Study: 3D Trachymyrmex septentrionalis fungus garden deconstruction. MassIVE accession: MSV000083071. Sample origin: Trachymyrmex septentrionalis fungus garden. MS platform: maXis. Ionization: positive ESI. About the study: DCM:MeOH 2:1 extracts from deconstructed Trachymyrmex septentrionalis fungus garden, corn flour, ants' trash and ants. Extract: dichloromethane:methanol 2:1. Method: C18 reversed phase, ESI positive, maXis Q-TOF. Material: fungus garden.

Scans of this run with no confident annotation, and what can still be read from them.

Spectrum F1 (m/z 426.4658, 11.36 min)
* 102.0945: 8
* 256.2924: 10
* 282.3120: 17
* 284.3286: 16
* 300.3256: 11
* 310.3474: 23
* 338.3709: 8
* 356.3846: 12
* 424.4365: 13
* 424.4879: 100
Tentative composition C28H60NO+. This scan alone may not settle the call. Much of the strong signal is not assigned to this ion.

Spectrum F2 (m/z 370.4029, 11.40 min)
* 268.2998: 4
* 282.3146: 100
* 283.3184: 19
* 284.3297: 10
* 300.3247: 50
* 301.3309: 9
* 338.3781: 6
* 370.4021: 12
Tentative composition C24H52NO+. This scan alone may not settle the call. Confidence 0.75.
Annotated peaks: 268.2998 = C18H38N+ | 282.3146 = C19H40N+ (C5H12O lost) | 338.3781 = C23H48N+ (CH4O lost) | 370.4021 = C24H52NO+ precursor

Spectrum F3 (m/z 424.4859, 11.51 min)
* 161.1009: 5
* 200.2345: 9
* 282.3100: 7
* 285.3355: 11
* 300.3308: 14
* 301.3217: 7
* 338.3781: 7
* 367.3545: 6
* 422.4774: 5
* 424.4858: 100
Tentative composition C29H62N+. This scan alone may not settle the call.

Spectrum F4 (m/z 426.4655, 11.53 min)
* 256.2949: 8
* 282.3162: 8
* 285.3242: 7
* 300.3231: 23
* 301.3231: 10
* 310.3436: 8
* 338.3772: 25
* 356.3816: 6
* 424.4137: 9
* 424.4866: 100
Tentative composition C28H60NO+. This scan alone may not settle the call. Much of the strong signal is not assigned to this ion.

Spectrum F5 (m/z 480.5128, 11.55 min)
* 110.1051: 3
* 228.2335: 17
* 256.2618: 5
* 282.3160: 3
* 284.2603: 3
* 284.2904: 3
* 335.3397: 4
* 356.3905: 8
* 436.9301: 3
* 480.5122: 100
C32H66NO+; most likely C32H65NO as [M+H]+. No structure assigned.

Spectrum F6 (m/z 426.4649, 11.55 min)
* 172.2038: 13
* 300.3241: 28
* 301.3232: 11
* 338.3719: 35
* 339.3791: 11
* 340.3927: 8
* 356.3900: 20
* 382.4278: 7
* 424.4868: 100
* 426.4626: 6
Tentative composition C28H60NO+. This scan alone may not settle the call. Much of the strong signal is not assigned to this ion.

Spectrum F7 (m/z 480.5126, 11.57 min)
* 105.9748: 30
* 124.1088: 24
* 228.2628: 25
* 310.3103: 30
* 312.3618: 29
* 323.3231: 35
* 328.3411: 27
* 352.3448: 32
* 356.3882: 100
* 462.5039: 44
Tentative composition C32H66NO+.

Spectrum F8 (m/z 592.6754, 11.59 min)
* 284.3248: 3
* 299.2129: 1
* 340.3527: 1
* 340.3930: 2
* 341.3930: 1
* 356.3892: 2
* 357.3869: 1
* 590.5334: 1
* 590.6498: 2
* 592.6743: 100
The ion is C41H86N+. This scan alone may not settle the call.

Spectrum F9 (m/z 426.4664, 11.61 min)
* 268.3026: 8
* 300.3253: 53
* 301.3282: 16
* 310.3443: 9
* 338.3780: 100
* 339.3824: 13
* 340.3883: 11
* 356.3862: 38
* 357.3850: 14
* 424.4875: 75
Tentative composition C28H60NO+. This scan alone may not settle the call.

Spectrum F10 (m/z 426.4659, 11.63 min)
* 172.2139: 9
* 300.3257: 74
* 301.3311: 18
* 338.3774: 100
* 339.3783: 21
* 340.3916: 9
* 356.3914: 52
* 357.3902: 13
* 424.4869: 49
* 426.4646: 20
Tentative composition C28H60NO+. This scan alone may not settle the call. Confidence 0.82.
Annotated peaks: 300.3257 = C19H42NO+ | 338.3774 = C23H48N+ (C5H12O lost) | 356.3914 = C23H50NO+ (C5H10 lost) | 426.4646 = C28H60NO+ precursor

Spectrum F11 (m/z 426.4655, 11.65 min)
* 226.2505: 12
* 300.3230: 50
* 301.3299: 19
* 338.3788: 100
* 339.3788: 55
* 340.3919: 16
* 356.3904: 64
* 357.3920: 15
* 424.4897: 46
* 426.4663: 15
Tentative composition C28H60NO+. This scan alone may not settle the call.

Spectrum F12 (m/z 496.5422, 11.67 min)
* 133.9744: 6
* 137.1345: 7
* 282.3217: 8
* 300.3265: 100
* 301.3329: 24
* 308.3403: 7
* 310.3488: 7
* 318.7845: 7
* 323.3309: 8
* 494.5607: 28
The ion is C33H70NO+. This scan alone may not settle the call. Confidence 0.96.
Annotated peaks: 300.3265 = C19H42NO+ | 310.3488 = C21H44N+

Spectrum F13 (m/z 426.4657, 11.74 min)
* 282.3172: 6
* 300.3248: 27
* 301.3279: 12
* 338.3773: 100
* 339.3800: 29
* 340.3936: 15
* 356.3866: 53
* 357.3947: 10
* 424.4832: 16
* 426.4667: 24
Tentative composition C28H60NO+. This scan alone may not settle the call.

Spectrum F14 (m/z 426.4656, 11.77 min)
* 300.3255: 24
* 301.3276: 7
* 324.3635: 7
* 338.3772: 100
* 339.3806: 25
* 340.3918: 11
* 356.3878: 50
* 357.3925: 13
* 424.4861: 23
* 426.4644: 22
Tentative composition C28H60NO+. This scan alone may not settle the call. Confidence 0.79.
Annotated peaks: 300.3255 = C19H42NO+ | 324.3635 = C22H46N+ | 338.3772 = C23H48N+ (C5H12O lost) | 356.3878 = C23H50NO+ (C5H10 lost) | 426.4644 = C28H60NO+ precursor

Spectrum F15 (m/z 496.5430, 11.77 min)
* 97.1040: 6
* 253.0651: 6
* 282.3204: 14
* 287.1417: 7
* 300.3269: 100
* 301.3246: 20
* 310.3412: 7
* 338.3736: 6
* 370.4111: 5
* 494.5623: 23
The ion is C33H70NO+. This scan alone may not settle the call. Confidence 0.96.
Annotated peaks: 300.3269 = C19H42NO+

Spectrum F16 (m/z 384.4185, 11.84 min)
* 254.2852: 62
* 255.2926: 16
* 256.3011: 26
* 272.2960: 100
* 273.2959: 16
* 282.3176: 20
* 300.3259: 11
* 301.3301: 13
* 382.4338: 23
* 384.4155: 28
Tentative composition C25H54NO+. Confidence 0.57.
Annotated peaks: 254.2852 = C17H36N+ | 256.3011 = C17H38N+ | 272.2960 = C17H38NO+ | 282.3176 = C19H40N+ | 300.3259 = C19H42NO+ (C6H12 lost)

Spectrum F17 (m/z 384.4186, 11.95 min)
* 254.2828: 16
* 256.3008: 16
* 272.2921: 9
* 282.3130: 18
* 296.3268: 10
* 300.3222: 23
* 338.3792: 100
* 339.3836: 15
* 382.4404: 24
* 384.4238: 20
Tentative composition C25H54NO+. Confidence 0.69.
Annotated peaks: 256.3008 = C17H38N+ | 338.3792 = C23H48N+ (C2H6O lost) | 384.4238 = C25H54NO+ precursor

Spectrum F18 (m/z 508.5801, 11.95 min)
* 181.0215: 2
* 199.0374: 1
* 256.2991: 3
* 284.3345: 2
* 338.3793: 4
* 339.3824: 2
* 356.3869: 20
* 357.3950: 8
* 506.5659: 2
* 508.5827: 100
Tentative composition C35H74N+. This scan alone may not settle the call.

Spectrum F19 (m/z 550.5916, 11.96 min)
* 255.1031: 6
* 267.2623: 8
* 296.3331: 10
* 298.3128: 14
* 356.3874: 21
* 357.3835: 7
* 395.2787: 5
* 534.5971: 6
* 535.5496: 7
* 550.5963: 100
Tentative composition C37H76NO+.

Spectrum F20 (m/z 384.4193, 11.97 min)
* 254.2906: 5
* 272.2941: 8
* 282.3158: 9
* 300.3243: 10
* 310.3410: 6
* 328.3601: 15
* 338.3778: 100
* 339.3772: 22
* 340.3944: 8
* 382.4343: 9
The ion is C25H54NO+. This scan alone may not settle the call. Confidence 0.95.
Annotated peaks: 272.2941 = C17H38NO+ | 282.3158 = C19H40N+ | 328.3601 = C21H46NO+ (C4H8 lost) | 338.3778 = C23H48N+ (C2H6O lost) | 340.3944 = C23H50N+ (C2H4O lost)

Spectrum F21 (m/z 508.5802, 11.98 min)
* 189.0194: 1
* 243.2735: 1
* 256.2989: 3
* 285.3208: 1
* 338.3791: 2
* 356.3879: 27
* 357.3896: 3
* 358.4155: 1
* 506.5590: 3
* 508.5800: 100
C35H74N+; most likely C35H74N as [M]+. No structure assigned.

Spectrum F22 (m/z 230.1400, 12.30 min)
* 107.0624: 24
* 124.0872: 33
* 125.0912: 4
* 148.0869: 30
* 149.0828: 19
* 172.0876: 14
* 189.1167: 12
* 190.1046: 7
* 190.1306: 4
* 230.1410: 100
Tentative composition C12H16N5+. The call may need more than this one scan. Confidence 0.82.
Annotated peaks: 124.0872 = C6H10N3+ | 148.0869 = C8H10N3+ (C4H6N2 lost) | 149.0828 = C7H9N4+ (C5H7N lost) | 172.0876 = C10H10N3+ (C2H6N2 lost) | 230.1410 = C12H16N5+ precursor

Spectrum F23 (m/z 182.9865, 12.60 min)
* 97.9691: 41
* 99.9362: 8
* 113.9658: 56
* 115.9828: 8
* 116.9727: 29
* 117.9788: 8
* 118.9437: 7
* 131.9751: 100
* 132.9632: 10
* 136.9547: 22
Likely inorganic or metal-containing ion. Confidence 0.80.

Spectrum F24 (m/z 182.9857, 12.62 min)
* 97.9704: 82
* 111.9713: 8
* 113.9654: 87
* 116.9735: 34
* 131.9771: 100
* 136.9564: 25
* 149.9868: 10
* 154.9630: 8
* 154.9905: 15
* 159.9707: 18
Likely inorganic or metal-containing ion. Confidence 0.80.

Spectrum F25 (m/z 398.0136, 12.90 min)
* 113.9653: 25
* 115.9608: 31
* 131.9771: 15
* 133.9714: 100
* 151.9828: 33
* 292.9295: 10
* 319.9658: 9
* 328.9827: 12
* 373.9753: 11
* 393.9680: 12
Likely inorganic or metal-containing ion. Confidence 0.80.

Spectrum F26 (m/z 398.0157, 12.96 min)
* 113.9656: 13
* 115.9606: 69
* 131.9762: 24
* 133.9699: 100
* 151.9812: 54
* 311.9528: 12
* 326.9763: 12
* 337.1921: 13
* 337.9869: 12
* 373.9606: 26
Likely inorganic or metal-containing ion. Confidence 0.80.
